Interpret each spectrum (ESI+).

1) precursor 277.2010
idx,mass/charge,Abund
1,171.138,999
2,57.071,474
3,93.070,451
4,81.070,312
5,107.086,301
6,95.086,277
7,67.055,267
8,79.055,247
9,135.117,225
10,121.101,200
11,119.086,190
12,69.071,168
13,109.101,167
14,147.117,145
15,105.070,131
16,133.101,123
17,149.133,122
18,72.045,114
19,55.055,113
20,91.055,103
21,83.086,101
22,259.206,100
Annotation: Tentative composition C14H29O5+. Confidence 0.85. Retention 8.0 min.
Annotated peaks: 171.138 = C10H19O2+; 149.133 = C11H17+; 147.117 = C11H15+; 135.117 = C10H15+; 133.101 = C10H13+; 121.101 = C9H13+; 119.086 = C9H11+; 109.101 = C8H13+; 107.086 = C8H11+; 105.070 = C8H9+; 95.086 = C7H11+; 93.070 = C7H9+; 91.055 = C7H7+; 83.086 = C6H11+; 81.070 = C6H9+; 79.055 = C6H7+; 69.071 = C5H9+; 67.055 = C5H7+; 57.071 = C4H9+; 55.055 = C4H7+

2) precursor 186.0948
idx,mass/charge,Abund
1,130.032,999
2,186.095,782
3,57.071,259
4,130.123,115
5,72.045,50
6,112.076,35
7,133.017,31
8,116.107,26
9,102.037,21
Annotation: The ion is C9H16NOS+. Confidence 0.97. Retention 8.1 min.
Ranked candidates for C9H17NO2S [M+H-H2O]+: 2-(2-Butoxyethoxy)ethyl thiocyanate, CCCCOCCOCCSC#N (0.30); not listed (0.70)
Annotated peaks: 186.095 = precursor; 130.032 = C5H8NOS+; 72.045 = C3H6NO+; 57.071 = C4H9+

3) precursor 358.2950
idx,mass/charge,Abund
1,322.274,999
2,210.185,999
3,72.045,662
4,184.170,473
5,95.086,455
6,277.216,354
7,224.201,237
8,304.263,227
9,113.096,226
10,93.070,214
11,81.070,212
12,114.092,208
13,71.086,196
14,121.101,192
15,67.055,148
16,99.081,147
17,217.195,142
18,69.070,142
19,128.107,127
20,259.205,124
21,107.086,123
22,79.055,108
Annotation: The ion is C20H40NO4+. Confidence 0.92. Retention 8.1 min.
Annotated peaks: 304.263 = C20H34NO+; 277.216 = C18H29O2+; 259.205 = C18H27O+; 224.201 = C14H26NO+; 210.185 = C13H24NO+; 184.170 = C11H22NO+; 128.107 = C7H14NO+; 121.101 = C9H13+; 114.092 = C6H12NO+; 113.096 = C7H13O+; 107.086 = C8H11+; 99.081 = C6H11O+; 95.086 = C7H11+; 93.070 = C7H9+; 81.070 = C6H9+; 79.055 = C6H7+; 72.045 = C3H6NO+; 71.086 = C5H11+; 69.070 = C5H9+; 67.055 = C5H7+

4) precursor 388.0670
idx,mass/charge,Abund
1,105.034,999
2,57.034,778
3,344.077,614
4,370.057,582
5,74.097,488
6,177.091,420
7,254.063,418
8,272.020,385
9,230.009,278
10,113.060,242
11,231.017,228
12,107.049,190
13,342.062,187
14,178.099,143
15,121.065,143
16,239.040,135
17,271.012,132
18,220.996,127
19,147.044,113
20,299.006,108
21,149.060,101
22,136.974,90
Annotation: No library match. No confident formula. Precursor loses H2O to 370.057, CO2 to 344.077, CH2O2 to 342.062. Fragments with one fitting formula: 121.065 C8H9O+, 113.060 C6H9O2+, 107.049 C7H7O+, 74.097 C4H12N+. Retention 8.1 min.

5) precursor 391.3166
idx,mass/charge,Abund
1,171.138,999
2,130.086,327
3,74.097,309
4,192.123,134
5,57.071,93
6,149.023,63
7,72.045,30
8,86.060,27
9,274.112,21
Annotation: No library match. No confident formula. Fragments with one fitting formula: 130.086 C6H12NO2+, 74.097 C4H12N+. Retention 8.2 min.

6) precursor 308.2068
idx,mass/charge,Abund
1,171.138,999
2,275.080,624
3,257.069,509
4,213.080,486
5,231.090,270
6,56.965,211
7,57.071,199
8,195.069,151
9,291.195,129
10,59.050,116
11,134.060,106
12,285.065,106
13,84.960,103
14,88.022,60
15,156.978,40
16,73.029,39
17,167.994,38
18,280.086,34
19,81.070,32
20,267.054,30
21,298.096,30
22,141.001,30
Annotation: Tentative composition C14H30NO6+. This ion alone may not settle the call. Much of the strong signal is not assigned to this ion. Retention 8.2 min.

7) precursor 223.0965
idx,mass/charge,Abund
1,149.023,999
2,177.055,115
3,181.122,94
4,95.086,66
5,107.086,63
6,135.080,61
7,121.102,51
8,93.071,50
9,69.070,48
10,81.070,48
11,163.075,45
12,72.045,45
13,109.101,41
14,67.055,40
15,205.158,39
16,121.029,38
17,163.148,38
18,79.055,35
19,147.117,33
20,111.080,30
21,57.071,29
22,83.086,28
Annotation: Likely Diethyl phthalate, CCOC(=O)c1ccccc1C(=O)OCC (C12H14O4, [M+H]+). Confidence 0.78. Retention 8.2 min.
Ranked candidates for C12H14O4 [M+H]+: Diethyl phthalate, CCOC(=O)c1ccccc1C(=O)OCC (0.78); Monobutyl phthalate, CCCCOC(=O)c1ccccc1C(=O)O (0.04); not listed (0.18)
Annotated peaks: 177.055 = C10H9O3+; 163.075 = C10H11O2+; 149.023 = C8H5O3+; 135.080 = C9H11O+; 121.102 = C9H13+; 109.101 = C8H13+; 107.086 = C8H11+; 95.086 = C7H11+; 93.071 = C7H9+; 81.070 = C6H9+; 69.070 = C5H9+

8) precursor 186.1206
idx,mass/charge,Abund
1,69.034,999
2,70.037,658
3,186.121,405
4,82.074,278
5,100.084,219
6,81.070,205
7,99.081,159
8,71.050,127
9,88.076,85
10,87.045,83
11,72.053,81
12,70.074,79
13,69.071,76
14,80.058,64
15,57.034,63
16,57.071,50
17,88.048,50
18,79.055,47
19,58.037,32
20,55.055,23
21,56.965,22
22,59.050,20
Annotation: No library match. No confident formula. Fragments with one fitting formula: 88.076 C4H10NO+. Retention 8.2 min.

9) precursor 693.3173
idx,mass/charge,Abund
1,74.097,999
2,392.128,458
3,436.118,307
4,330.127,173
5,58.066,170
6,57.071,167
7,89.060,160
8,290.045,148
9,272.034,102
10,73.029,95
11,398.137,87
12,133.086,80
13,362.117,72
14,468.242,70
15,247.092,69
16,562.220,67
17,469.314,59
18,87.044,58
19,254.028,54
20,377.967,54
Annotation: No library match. No confident formula. Fragments with one fitting formula: 133.086 C6H13O3+, 89.060 C4H9O2+, 87.044 C4H7O2+, 74.097 C4H12N+, 73.029 C3H5O2+. Often a marker: 89.060 (polyethylene glycol unit); isomers are possible. Retention 8.2 min.

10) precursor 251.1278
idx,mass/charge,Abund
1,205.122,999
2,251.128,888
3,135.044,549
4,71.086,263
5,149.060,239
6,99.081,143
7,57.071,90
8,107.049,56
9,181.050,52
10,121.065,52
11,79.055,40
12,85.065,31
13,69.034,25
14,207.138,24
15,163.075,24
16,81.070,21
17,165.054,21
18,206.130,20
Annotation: C14H19O4+; most likely C14H18O4 as [M+H]+. No structure assigned. Confidence 0.87. Retention 8.2 min.
Annotated peaks: 251.128 = precursor; 205.122 = C13H17O2+; 181.050 = C9H9O4+; 149.060 = C9H9O2+; 135.044 = C8H7O2+; 121.065 = C8H9O+; 107.049 = C7H7O+; 99.081 = C6H11O+; 79.055 = C6H7+; 71.086 = C5H11+; 57.071 = C4H9+

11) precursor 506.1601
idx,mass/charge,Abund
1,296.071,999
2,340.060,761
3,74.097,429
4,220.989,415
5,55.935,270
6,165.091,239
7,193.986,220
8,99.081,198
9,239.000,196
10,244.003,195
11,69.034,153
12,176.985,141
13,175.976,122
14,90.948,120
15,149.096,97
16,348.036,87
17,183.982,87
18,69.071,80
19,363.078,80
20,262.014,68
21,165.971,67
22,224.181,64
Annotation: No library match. No confident formula. Fragments with one fitting formula: 149.096 C10H13O+, 99.081 C6H11O+, 74.097 C4H12N+, 69.071 C5H9+, 69.034 C4H5O+. Retention 8.2 min.

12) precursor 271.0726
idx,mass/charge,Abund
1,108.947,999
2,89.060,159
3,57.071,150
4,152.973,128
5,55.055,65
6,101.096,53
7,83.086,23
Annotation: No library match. No confident formula. Fragments with one fitting formula: 101.096 C6H13O+, 89.060 C4H9O2+. Often a marker: 89.060 (polyethylene glycol unit); isomers are possible. Retention 8.2 min.

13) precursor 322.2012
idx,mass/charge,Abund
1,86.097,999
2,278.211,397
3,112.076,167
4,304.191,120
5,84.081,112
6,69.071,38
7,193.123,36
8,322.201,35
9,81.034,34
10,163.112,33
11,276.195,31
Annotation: C18H28NO4+; most likely C18H27NO4 as [M+H]+. No structure assigned. Confidence 0.72. Retention 8.3 min.
Annotated peaks: 322.201 = precursor; 304.191 = C18H26NO3+; 278.211 = C17H28NO2+; 112.076 = C6H10NO+; 86.097 = C5H12N+; 84.081 = C5H10N+

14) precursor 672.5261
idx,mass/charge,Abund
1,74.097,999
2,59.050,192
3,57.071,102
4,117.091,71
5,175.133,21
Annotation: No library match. No confident formula. Fragments with one fitting formula: 117.091 C6H13O2+, 74.097 C4H12N+. Retention 8.3 min.

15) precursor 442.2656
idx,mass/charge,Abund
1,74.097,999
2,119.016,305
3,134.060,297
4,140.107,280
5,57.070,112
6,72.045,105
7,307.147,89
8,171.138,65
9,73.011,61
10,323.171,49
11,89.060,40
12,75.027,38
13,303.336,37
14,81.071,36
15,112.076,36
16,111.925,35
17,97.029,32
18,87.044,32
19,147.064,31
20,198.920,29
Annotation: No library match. No confident formula. Fragments with one fitting formula: 74.097 C4H12N+, 72.045 C3H6NO+, 57.070 C4H9+. Retention 8.4 min.

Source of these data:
Acquired on: Q Exactive HF
Preparation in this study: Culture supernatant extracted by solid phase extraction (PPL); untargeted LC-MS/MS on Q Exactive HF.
Material: culture supernatant
Extract: solid phase extraction (PPL)
Data set: Iron Oxidizing Bacteria Exo-Metabolomics
MassIVE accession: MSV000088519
